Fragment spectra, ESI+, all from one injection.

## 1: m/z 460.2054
126.0915:30
136.0746:25
138.0900:92 = C8H12NO+
281.0895:124 = C13H15NO6+•
282.0945:25
286.0768:21
299.1012:999 = C16H15N2O4+
300.1045:167
301.1048:42
303.0913:22
304.0812:38
317.1118:1000 = C16H17N2O5+
318.1145:188
319.1149:20
Result: Ion formula probably C23H30N3O7+. Estimated probability 0.73. Eluted at 211 s.

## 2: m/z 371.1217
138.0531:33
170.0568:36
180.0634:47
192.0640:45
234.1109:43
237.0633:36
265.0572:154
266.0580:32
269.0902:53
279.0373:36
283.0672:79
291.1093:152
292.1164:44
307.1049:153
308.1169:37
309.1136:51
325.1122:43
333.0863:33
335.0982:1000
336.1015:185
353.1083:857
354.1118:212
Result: Ion formula probably C19H19N2O6+. A better scan would help confirm this. Eluted at 211 s.

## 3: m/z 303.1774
95.0876:113
105.0691:126 = C8H9+
107.0862:194 = C8H11+
109.1009:83 = C8H13+
119.0861:795 = C9H11+
120.0885:213
121.1032:130
122.0600:103
133.1025:197
141.0968:81
144.0917:381
146.0556:97
148.0822:81
154.0578:106
159.1159:1000 = C12H15+
161.1342:313
163.1129:165
185.1298:111
203.1484:92
212.0344:88
221.1410:84
285.0830:113
Result: Ion formula probably C15H27O6+. A better scan would help confirm this. Estimated probability 0.67. Eluted at 212 s.

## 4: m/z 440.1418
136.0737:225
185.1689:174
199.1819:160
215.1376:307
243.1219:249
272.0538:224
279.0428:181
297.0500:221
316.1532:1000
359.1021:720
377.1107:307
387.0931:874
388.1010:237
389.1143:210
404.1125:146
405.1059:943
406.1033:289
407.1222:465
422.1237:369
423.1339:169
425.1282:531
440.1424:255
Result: Ion formula probably C22H22N3O7+. Eluted at 212 s.

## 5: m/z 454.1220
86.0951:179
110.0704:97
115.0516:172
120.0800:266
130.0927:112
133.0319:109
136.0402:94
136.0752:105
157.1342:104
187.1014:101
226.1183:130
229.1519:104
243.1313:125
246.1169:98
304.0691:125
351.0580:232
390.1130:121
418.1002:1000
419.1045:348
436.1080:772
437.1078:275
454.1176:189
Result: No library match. No formula scored well. Small ions: 136.0752 C8H10NO+, 120.0800 C8H10N+, 110.0704 C5H8N3+. Eluted at 214 s.

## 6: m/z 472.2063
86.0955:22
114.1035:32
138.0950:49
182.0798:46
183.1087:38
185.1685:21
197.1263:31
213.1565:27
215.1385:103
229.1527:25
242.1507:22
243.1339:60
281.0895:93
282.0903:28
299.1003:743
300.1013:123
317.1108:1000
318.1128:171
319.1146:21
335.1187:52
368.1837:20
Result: Ion formula probably C24H30N3O7+. Eluted at 214 s.

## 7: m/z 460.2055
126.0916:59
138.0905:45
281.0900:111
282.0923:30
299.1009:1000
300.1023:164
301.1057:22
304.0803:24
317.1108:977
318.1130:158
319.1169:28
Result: Ion formula probably C23H30N3O7+. Eluted at 217 s.

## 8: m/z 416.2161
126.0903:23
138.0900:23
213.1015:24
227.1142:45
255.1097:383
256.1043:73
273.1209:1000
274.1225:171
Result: Ion formula probably C22H30N3O5+. Eluted at 217 s.

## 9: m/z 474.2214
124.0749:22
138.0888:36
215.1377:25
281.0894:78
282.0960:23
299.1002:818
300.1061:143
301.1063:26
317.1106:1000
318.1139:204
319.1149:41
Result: Composition C24H32N3O7+; not identified further. Eluted at 217 s.

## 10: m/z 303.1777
91.0538:60 = C7H7+
93.0713:88
105.0692:206 = C8H9+
107.0839:73
115.0749:77 = C6H11O2+
119.0846:573 = C9H11+
120.0873:46
121.1001:155 = C9H13+
131.0842:71 = C10H11+
133.0649:50 = C9H9O+
133.1011:115 = C10H13+
144.0920:198 = C11H12+•
145.0999:76 = C11H13+
157.0996:47
159.1156:1000 = C12H15+
160.1199:152
161.1316:187 = C12H17+
163.1109:176 = C11H15O+
175.1456:86
185.1290:65
189.1252:53
203.1421:113 = C14H19O+
Result: Ion formula probably C15H27O6+. Estimated probability 0.75. Eluted at 218 s.

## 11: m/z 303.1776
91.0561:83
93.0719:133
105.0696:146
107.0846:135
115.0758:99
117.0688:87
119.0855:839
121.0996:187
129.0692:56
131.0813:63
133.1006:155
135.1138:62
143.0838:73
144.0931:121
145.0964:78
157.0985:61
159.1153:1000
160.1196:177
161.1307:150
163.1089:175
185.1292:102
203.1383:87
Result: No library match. No formula scored well. Small ions: 145.0964 C6H13N2O2+, 133.1006 C10H13+, 131.0813 C5H11N2O2+, 129.0692 C10H9+, 119.0855 C9H11+, 107.0846 C8H11+, 105.0696 C8H9+. Eluted at 220 s.

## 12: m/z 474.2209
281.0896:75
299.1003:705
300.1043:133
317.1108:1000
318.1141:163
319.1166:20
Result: Composition C24H32N3O7+; not identified further. Eluted at 221 s.

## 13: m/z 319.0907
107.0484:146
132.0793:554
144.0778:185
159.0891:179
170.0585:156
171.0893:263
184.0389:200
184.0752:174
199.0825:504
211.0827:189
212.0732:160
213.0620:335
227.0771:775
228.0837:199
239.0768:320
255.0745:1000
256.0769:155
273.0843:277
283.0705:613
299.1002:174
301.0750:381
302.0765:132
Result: Ion formula probably C15H15N2O6+. Eluted at 221 s.

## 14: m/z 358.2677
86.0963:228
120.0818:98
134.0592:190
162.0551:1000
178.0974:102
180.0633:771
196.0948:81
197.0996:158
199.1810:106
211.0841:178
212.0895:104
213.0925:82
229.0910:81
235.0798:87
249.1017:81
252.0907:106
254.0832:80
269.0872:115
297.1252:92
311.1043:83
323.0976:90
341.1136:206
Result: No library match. No formula scored well. Small ions: 86.0963 C5H12N+. Eluted at 222 s.

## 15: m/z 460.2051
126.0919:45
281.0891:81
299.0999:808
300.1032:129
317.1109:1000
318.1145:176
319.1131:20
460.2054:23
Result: Ion formula probably C23H30N3O7+. Eluted at 222 s.

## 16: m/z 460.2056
126.0924:29
271.1094:21
281.0889:68
299.1010:859 = C16H15N2O4+
300.1021:165
317.1117:1000 = C16H17N2O5+
318.1121:169
Result: Ion formula probably C23H30N3O7+. Estimated probability 0.73. Eluted at 224 s.

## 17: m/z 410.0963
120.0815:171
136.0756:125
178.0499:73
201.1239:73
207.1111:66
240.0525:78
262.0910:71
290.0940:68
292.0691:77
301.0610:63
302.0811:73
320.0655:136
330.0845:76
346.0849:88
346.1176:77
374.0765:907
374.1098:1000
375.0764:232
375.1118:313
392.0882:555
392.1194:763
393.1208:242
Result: Composition C20H16N3O7+; not identified further. A better scan would help confirm this. Much of the strong signal is not assigned to this ion. Eluted at 224 s.

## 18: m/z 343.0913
104.0471:105
109.0646:127 = C7H9O+
119.0467:125
120.0486:94
120.0831:124
133.0457:130
134.0617:89
145.0532:112
146.0238:164
146.0598:565 = C9H8NO+
160.0404:83
164.0706:82 = C9H10NO2+
172.0388:475 = C10H6NO2+
173.0427:219
223.0830:243
263.0698:86
279.0764:206 = C16H11N2O3+
305.0528:105
307.0702:1000 = C17H11N2O4+
308.0724:302
325.0812:283 = C17H13N2O5+
326.0899:86
Result: Likely formula C17H14N2O6 ([M+H]+, ion C17H15N2O6+). Estimated probability 0.87. Eluted at 225 s.

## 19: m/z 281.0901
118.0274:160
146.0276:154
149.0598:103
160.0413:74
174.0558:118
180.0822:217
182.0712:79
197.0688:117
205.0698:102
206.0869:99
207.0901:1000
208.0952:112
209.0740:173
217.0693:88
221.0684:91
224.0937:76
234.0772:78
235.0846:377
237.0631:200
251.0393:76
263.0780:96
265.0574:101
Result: Likely formula C16H12N2O3 ([M+H]+, ion C16H13N2O3+). Eluted at 225 s.

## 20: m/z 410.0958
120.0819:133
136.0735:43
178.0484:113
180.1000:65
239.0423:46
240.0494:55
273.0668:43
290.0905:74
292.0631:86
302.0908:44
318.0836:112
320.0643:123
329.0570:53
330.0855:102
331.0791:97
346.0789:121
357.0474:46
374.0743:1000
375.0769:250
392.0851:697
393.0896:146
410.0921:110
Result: Likely formula C20H15N3O7 ([M+H]+, ion C20H16N3O7+). Eluted at 226 s.

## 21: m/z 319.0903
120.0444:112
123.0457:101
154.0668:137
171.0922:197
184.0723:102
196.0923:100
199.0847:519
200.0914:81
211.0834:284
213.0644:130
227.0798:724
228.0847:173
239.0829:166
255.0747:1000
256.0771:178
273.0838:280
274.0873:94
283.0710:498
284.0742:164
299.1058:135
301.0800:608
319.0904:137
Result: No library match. No formula scored well. Precursor loses H2O to 301.0800, 2 H2O to 283.0710, CH2O2 + H2O to 255.0747. Eluted at 227 s.

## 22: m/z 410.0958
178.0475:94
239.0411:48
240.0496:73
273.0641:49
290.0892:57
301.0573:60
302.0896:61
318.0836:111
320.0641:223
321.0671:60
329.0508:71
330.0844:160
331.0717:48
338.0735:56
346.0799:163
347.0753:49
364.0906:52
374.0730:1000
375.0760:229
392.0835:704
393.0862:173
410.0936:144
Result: Likely formula C20H15N3O7 ([M+H]+, ion C20H16N3O7+). Eluted at 228 s.

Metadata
The study covers: Homo sapiens, Bacteria
Instrument: Orbitrap Fusion
Preparation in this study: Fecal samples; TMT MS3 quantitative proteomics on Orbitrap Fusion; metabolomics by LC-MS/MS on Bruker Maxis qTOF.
Study design: Fecal samples from patients with ulcerative colitis of varying endoscopic severity were profiled by metabolomics and TMT metaproteomics. The design compares severity groups (UC 1 to 5) based on clinical endoscopic scores.
Study: UC Severity Multiomics MSV000082094
